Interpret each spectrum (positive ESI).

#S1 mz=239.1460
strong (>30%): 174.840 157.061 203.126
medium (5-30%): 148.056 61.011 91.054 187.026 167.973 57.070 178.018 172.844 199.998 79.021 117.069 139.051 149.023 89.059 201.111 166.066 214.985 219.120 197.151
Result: Ion formula probably C10H23O6+. This spectrum alone may not be enough to confirm it. Much of the strong signal is not assigned to this ion. tR 7.6 min.

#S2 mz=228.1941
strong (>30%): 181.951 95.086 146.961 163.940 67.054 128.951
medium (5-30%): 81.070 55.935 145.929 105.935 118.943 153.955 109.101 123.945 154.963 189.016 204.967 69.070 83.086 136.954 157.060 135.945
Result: Ion C13H26NO2+, likely [M+NH4]+ of C13H22O2; structure open. Much of the strong signal is not assigned to this ion. tR 7.4 min.

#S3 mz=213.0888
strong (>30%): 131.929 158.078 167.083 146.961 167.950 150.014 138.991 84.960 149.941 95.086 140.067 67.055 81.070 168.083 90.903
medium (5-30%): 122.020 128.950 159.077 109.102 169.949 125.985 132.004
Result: Fragments with one fitting formula: 109.102 C8H13+, 95.086 C7H11+, 81.070 C6H9+, 67.055 C5H7+. tR 6.9 min.

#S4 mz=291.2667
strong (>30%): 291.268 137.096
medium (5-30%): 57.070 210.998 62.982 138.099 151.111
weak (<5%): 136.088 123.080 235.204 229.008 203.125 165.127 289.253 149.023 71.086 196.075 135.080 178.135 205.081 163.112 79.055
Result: Ion formula probably C20H35O+. A better scan would help confirm this. Estimated probability 0.75. tR 7.5 min.
Fragment ions: 291.268 C20H35O+ precursor; 235.204 C16H27O+ (loss of C4H8); 151.111 C10H15O+; 137.096 C9H13O+; 123.080 C8H11O+; 57.070 C4H9+

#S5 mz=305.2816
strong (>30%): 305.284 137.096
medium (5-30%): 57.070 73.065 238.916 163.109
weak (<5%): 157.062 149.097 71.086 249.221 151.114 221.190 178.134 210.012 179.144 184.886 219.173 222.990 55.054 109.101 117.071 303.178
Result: Ion C21H37O+, likely [M+H]+ of C21H36O; structure open. Estimated probability 0.76. tR 7.7 min.
Fragment ions: 305.284 C21H37O+ precursor; 249.221 C17H29O+ (loss of C4H8); 221.190 C15H25O+ (loss of C6H12); 179.144 C12H19O+; 149.097 C10H13O+; 137.096 C9H13O+; 73.065 C4H9O+; 71.086 C5H11+; 57.070 C4H9+

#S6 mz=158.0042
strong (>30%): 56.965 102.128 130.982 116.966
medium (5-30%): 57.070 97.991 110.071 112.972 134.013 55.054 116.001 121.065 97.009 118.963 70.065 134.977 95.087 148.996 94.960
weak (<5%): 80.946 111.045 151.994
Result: No confident match or formula. tR 5.1 min.

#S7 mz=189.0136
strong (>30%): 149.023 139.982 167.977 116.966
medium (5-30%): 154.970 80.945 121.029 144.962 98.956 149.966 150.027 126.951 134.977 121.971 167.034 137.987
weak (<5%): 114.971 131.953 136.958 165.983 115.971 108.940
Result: Reads as inorganic or metal-containing ion. Estimated probability 0.80. tR 4.9 min.

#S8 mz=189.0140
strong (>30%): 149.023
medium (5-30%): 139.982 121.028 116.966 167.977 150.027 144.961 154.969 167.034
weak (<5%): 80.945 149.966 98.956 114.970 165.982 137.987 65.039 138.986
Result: Reads as inorganic or metal-containing ion. Estimated probability 0.80. tR 6.0 min.

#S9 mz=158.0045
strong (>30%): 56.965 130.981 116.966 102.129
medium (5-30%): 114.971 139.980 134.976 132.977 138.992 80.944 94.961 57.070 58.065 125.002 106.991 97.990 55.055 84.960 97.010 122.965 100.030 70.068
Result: Reads as inorganic or metal-containing ion. Estimated probability 0.80. tR 4.6 min.

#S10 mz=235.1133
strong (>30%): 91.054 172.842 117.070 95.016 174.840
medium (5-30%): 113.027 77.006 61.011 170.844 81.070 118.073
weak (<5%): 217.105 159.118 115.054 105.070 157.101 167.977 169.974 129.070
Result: Fragments with one fitting formula: 117.070 C9H9+, 91.054 C7H7+, 81.070 C6H9+. Possible markers: 91.054 (benzyl or tropylium). tR 6.8 min.

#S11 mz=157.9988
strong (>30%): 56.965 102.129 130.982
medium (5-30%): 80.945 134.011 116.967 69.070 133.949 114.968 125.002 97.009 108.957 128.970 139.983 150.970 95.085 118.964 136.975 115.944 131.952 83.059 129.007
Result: Reads as inorganic or metal-containing ion. Estimated probability 0.65. tR 5.2 min.

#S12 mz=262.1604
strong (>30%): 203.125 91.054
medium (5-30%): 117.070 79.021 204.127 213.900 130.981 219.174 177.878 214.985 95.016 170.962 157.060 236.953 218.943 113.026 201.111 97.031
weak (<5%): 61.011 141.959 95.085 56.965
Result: Fragments with one fitting formula: 117.070 C9H9+, 91.054 C7H7+. Possible markers: 91.054 (benzyl or tropylium). tR 6.6 min.

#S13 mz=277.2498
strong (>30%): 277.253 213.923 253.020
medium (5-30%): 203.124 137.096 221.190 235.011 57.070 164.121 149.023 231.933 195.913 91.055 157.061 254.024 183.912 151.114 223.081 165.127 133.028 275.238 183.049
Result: Losses from the precursor: C4H8 to 221.190. Fragments with one fitting formula: 57.070 C4H9+. tR 7.2 min.

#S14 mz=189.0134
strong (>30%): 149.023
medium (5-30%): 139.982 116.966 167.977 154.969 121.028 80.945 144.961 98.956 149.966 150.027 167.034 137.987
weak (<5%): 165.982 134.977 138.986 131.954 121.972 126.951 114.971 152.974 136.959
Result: Reads as inorganic or metal-containing ion. Estimated probability 0.80. tR 5.3 min.

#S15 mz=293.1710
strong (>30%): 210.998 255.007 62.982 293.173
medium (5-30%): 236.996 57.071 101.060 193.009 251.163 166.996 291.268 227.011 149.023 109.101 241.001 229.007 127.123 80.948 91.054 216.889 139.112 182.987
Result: Losses from the precursor: C2H2O to 251.163. Fragments with one fitting formula: 127.123 C7H15N2+, 109.101 C8H13+, 91.054 C7H7+, 57.071 C4H9+. tR 6.7 min.

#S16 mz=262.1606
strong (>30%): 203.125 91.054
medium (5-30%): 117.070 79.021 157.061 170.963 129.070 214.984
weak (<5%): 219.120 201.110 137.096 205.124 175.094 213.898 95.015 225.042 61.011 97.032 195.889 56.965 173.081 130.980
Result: Fragments with one fitting formula: 129.070 C10H9+, 117.070 C9H9+, 91.054 C7H7+. Possible markers: 91.054 (benzyl or tropylium). tR 7.0 min.

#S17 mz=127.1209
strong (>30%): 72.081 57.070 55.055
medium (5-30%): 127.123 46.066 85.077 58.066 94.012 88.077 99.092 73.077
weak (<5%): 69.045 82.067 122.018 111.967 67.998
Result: Fragments with one fitting formula: 72.081 C4H10N+, 46.066 C2H8N+. tR 7.3 min.

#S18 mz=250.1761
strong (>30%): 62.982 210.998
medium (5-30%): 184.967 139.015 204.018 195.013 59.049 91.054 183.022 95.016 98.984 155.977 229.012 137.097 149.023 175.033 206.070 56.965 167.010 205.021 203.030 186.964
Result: Ion formula probably C13H25NNaO2+. This ion alone may not settle the call. Much of the strong signal is not assigned to this ion. tR 7.3 min.

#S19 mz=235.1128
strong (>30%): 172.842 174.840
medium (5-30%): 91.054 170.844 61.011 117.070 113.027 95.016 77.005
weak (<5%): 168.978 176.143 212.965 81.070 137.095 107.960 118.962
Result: Fragments with one fitting formula: 117.070 C9H9+, 91.054 C7H7+. Possible markers: 91.054 (benzyl or tropylium). tR 6.4 min.

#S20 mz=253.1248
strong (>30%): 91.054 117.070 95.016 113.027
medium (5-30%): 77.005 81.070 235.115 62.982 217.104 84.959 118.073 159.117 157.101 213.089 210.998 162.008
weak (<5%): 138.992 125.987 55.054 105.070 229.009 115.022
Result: Ion formula probably C14H21O2S+. Estimated probability 0.78. tR 6.9 min.
Fragment ions: 235.115 C14H19OS+ (loss of H2O); 217.104 C14H17S+ (loss of 2 H2O); 159.117 C12H15+ (loss of C2H6O2S); 157.101 C12H13+ (loss of C2H8O2S); 117.070 C9H9+; 95.016 C2H7O2S+; 91.054 C7H7+; 81.070 C6H9+; 77.005 C2H5OS+

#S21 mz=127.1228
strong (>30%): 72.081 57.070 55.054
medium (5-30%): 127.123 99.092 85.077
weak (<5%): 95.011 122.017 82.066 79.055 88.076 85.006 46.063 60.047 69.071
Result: Ion C7H15N2+, likely [M+H]+ of C7H14N2; structure open. Estimated probability 0.89. tR 6.8 min.
Fragment ions: 127.123 C7H15N2+ precursor; 99.092 C5H11N2+ (loss of C2H4); 85.077 C4H9N2+ (loss of C3H6); 72.081 C4H10N+ (loss of C3H5N); 57.070 C4H9+ (loss of C3H6N2); 55.054 C4H7+ (loss of C3H8N2)

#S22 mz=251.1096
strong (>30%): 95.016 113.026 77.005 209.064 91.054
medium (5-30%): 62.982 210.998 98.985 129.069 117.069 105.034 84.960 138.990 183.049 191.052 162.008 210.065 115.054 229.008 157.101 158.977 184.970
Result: Losses from the precursor: C3H6 to 209.064, C5H8 to 183.049. Fragments with one fitting formula: 157.101 C12H13+, 129.069 C10H9+, 117.069 C9H9+, 115.054 C9H7+, 91.054 C7H7+. Possible markers: 91.054 (benzyl or tropylium). tR 5.9 min.

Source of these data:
Sample origin: Taonia atomaria
Mass spectrometer: LCMS-qTOF
Study design: Surface metabolites of the brown alga Taonia atomaria were extracted by a brief methanol rinse and profiled by LC-MS as part of the COHESION project.
Preparation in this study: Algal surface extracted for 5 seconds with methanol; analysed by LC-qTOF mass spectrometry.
Extract: methanol, 5 s surface rinse
Material: algal surface extract
Study: Taonia atomaria COHESION project surface extract
Keywords: Seaweed, Surface, Brown algae, Surface metabolites
MassIVE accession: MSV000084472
